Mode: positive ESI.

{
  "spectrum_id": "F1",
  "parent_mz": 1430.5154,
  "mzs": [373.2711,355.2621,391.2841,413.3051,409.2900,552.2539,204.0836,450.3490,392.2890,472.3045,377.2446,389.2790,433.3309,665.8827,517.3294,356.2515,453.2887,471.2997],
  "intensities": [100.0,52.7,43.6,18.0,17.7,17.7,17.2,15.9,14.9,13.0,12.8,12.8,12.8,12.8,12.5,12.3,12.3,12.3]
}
Tentative composition C65H84N13O18S3+. Estimated probability 0.54. Eluted at 155 s.

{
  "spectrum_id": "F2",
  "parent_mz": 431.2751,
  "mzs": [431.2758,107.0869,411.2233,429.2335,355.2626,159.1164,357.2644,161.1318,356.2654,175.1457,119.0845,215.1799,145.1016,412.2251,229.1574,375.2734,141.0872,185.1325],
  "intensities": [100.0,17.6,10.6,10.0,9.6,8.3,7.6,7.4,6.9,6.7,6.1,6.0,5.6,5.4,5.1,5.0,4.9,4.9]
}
Tentative composition C24H40NaO5+. Eluted at 157 s.

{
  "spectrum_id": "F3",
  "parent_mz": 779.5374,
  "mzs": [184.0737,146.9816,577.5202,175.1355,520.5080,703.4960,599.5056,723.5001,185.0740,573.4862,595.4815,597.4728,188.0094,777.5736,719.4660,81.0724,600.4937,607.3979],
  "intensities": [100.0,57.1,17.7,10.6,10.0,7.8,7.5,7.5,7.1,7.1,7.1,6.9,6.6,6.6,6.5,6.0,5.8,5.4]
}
Tentative composition C44H77NO8P+. The selected precursor is its M+1 isotope peak. Eluted at 426 s.

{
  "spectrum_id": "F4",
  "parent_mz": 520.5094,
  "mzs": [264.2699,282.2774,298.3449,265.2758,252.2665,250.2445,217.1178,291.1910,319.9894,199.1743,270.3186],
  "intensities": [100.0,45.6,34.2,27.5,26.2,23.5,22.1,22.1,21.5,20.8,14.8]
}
Ion formula C34H66NO2+; adduct and structure open. Eluted at 431 s.

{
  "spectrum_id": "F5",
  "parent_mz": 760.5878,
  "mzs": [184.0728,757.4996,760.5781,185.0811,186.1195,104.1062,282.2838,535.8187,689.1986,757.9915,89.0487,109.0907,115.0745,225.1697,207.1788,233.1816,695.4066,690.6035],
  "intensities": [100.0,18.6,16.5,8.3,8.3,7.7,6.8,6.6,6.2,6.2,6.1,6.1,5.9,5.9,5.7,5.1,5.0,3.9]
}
Ion C42H83NO8P+, likely [M+H]+ of C42H82NO8P; structure open. Likely class: Glycerophospholipids. Estimated probability 0.88. Eluted at 463 s.
Fragment ions: m/z 760.5781 precursor; m/z 184.0728 C5H15NO4P+; m/z 115.0745 C6H11O2+; m/z 104.1062 C5H14NO+

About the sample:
Organism: Mus musculus
Mass spectrometer: impact
Study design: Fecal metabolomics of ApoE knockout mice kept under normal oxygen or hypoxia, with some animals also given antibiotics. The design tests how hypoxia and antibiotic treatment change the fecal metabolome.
Material: feces
Genotype: ApoE knockout
Project: ApoE-Knockout Mice Hypoxia Antibiotics
Tags: Fecal, Mouse, Hypoxia
